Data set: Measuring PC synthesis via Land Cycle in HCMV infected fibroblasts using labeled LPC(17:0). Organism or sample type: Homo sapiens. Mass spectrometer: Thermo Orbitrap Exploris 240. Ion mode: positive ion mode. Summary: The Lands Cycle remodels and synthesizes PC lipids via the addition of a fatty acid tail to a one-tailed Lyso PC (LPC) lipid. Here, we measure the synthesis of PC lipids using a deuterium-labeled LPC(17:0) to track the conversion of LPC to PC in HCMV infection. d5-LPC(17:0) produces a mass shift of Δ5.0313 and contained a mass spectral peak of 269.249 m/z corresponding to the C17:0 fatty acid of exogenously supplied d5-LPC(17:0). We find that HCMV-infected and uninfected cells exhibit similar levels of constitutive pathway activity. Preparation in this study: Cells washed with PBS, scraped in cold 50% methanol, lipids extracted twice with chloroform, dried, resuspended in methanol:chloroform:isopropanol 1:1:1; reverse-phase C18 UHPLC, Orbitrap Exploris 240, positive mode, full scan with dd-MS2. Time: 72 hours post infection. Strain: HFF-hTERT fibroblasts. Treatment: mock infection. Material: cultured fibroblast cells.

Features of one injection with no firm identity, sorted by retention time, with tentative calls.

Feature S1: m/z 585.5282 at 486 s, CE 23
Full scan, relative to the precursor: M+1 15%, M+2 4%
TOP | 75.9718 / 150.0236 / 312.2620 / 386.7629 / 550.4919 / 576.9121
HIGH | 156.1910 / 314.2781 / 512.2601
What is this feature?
Composition C35H70NO5+; not identified further. What was isolated is the M+1 isotope of that ion.

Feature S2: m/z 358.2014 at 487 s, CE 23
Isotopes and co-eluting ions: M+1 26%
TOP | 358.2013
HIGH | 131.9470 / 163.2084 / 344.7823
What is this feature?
Composition C21H28NO4+; not identified further. A better scan would help confirm this.

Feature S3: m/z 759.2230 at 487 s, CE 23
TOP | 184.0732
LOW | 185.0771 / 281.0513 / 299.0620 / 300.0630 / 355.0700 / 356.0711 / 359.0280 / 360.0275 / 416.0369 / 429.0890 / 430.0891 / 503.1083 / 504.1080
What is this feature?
Not annotated. The spectrum may be mixed.

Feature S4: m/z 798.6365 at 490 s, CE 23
TOP | 184.0732 [C5H15NO4P+] / 657.5807 [C43H77O4+ loss of C3H12NO3P]
MID | 798.6353 [C46H89NO7P+ precursor]
LOW | 658.5837
Identity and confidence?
Best ion formula, uncertain: C46H89NO7P+. (p = 0.70) The spectrum may be mixed.

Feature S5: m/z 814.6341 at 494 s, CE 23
TOP | 184.0731 [C5H15NO4P+]
LOW | 185.0769 / 814.6272 [C46H89NO8P+ precursor]
Which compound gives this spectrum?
Ion C46H89NO8P+, likely [M+H]+ of C46H88NO8P; structure open. Class: Glycerophospholipids. A better scan would help confirm this. (p = 0.90) The spectrum may be mixed.

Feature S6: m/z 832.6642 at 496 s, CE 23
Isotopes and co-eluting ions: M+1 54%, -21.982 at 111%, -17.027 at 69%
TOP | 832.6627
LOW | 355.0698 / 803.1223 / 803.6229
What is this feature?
Composition C48H91NNaO8+; not identified further. This ion alone may not settle the call.

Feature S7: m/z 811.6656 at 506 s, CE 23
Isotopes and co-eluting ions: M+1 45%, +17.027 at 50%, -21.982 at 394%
TOP | 184.0733 [C5H15NO4P+] / 752.5942 [C44H83NO6P+ loss of C3H9N] / 811.6672 [C47H92N2O6P+ precursor]
MID | 207.9982 / 628.6000
LOW | 86.0966 [C5H12N+] / 146.9821 / 627.5343 / 628.5356 / 632.6311 / 650.6448 / 671.5991 / 752.5262 / 753.5939
Which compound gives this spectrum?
Probably SM 42:3;O2, C47H91N2O6P, as [M+H]+. A better scan would help confirm this. (p = 0.75)

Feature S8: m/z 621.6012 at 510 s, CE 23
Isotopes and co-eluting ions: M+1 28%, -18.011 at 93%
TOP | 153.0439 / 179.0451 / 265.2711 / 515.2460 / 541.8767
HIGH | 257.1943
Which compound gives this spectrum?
Composition C40H78NO3+; not identified further. What was isolated is the M+1 isotope of that ion.
